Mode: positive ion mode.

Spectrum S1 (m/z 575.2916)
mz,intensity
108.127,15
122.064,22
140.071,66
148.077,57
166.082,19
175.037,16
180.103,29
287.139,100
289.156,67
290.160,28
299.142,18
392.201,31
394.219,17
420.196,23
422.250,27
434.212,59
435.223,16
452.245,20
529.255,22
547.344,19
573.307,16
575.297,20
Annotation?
Neutral losses: C2H6O to 529.255. RT = 6.0 min

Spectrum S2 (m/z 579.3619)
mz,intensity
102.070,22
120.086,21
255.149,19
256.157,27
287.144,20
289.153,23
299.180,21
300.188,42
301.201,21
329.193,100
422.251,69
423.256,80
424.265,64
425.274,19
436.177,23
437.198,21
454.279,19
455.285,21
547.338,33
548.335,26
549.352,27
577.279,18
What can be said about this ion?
Neutral losses: CH2O to 549.352, CH4O to 547.338. RT = 6.1 min

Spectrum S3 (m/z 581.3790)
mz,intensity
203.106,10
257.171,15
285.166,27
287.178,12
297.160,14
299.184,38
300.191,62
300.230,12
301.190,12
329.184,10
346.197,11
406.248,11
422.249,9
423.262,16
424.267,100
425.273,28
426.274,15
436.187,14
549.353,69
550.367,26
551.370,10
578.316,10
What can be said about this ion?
Neutral losses: CH4O to 549.353. RT = 6.2 min

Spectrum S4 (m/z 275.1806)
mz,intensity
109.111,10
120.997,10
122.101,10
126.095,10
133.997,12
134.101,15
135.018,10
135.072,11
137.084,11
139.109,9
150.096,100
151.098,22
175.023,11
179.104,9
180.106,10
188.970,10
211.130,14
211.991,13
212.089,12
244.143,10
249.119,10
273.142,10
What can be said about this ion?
No annotation. RT = 6.2 min

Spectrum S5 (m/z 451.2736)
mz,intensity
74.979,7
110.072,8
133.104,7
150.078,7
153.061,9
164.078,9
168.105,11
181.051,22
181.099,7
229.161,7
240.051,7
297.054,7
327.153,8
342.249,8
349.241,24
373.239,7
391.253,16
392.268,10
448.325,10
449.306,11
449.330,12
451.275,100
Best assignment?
Neutral losses: C2H4O2 to 391.253. RT = 6.2 min

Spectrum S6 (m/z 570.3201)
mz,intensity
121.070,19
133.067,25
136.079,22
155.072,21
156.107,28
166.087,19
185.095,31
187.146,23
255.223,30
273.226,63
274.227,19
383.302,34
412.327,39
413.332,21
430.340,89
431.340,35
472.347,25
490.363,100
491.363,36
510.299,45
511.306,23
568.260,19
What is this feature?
Neutral losses: C2H4O2 to 510.299, SO3 to 490.363, H3PO4 to 472.347. RT = 6.4 min

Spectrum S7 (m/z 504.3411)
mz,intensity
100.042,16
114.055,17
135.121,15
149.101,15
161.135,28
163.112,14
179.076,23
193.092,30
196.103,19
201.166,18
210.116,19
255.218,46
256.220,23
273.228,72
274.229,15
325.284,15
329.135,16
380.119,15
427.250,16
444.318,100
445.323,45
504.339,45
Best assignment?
Fragments with one fitting formula: 114.055 C5H8NO2+. RT = 6.4 min

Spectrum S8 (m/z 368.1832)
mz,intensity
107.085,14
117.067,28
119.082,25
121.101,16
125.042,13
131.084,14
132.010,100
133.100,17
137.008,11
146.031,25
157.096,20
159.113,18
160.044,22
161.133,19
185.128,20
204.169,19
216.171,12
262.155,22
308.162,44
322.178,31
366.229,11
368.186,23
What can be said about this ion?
Ion formula probably C22H26NO4+. This scan alone may not settle the call. Much of the strong signal is not assigned to this ion. RT = 6.7 min

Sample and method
Sample origin: Homo sapiens
MS platform: maXis
Study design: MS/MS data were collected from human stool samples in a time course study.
Run details: material: stool; method: maXis instrument, MS/MS
Project: Human Stool Study from Human Stool
Repository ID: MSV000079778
